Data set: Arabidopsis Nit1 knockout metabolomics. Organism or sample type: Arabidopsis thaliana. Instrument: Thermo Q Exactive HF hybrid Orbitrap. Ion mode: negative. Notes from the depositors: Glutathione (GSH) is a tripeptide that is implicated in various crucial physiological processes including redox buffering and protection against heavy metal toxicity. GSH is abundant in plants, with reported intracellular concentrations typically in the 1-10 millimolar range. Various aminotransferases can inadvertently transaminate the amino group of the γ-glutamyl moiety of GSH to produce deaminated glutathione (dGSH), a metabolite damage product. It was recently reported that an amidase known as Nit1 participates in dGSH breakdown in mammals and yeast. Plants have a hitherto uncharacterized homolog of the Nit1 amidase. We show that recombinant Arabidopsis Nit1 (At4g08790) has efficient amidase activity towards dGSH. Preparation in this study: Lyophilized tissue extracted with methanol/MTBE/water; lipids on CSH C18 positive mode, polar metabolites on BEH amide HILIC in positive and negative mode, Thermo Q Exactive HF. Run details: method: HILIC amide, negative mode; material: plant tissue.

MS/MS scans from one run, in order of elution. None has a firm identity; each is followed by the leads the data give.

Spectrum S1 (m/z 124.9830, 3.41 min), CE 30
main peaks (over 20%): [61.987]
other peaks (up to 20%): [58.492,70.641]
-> Reads as inorganic or metal-containing ion. This scan alone may not settle the call.

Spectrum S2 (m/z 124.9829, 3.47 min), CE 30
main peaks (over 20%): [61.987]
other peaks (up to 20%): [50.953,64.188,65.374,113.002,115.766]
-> Reads as inorganic or metal-containing ion. This scan alone may not settle the call.

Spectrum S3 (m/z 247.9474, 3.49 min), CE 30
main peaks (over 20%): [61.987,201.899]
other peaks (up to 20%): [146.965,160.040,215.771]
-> Reads as inorganic or metal-containing ion.

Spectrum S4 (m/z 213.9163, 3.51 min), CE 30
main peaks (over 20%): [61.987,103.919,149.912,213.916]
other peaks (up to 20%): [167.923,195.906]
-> Reads as inorganic or metal-containing ion.

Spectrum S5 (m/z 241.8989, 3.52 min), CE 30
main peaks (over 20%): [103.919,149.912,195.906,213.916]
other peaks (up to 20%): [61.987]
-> Reads as inorganic or metal-containing ion.

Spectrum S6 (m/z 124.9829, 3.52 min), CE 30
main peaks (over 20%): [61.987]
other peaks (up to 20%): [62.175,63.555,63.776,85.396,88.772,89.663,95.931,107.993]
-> Reads as inorganic or metal-containing ion. This scan alone may not settle the call.

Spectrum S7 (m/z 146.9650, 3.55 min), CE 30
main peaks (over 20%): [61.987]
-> Reads as inorganic or metal-containing ion. This scan alone may not settle the call.

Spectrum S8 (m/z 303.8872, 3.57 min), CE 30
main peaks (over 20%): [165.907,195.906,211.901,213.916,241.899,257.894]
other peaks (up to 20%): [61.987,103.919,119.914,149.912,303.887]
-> Reads as inorganic or metal-containing ion.

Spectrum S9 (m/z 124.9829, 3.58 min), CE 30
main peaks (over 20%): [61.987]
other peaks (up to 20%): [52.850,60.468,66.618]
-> Reads as inorganic or metal-containing ion. This scan alone may not settle the call.

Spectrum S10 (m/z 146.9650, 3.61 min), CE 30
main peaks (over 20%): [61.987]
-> Reads as inorganic or metal-containing ion. This scan alone may not settle the call.

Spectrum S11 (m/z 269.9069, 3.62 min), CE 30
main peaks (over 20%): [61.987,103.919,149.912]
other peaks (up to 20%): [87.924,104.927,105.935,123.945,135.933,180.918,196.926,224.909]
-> Reads as inorganic or metal-containing ion.

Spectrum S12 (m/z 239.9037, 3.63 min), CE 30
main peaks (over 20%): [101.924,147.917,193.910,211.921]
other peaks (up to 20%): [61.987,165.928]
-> Reads as inorganic or metal-containing ion.

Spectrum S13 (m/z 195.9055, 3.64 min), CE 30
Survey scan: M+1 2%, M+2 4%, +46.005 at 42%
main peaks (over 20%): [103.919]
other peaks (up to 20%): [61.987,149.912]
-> Reads as inorganic or metal-containing ion.

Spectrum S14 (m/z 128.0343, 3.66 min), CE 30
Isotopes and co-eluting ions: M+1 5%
main peaks (over 20%): [128.034 [C5H6NO3- (precursor)]]
other peaks (up to 20%): [82.029 [C4H4NO- loss of CH2O2],122.865]
-> Composition C5H6NO3-; not identified further. This scan alone may not settle the call.

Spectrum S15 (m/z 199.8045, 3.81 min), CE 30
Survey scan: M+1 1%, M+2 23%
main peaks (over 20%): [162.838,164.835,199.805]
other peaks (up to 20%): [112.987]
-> Reads as inorganic or metal-containing ion.

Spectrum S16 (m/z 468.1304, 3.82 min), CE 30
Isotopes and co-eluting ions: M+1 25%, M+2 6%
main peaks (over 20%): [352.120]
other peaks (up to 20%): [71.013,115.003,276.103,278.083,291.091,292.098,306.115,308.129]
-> Ranked ion formulas (unconfirmed): C21H26NO9S- 0.10. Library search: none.

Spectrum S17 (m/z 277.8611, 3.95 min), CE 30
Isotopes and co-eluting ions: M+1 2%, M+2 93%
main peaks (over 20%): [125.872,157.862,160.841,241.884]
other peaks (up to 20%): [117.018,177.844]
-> Reads as inorganic or metal-containing ion.

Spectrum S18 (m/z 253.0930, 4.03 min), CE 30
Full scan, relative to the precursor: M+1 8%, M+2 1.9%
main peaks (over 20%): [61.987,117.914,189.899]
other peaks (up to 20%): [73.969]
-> Ion formula probably C9H17O8-. This scan alone may not settle the call. Some main peaks are unassigned, so the spectrum may be mixed.

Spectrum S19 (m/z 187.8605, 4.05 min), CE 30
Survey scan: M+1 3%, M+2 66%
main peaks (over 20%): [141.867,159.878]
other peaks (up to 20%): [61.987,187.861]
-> Reads as inorganic or metal-containing ion.
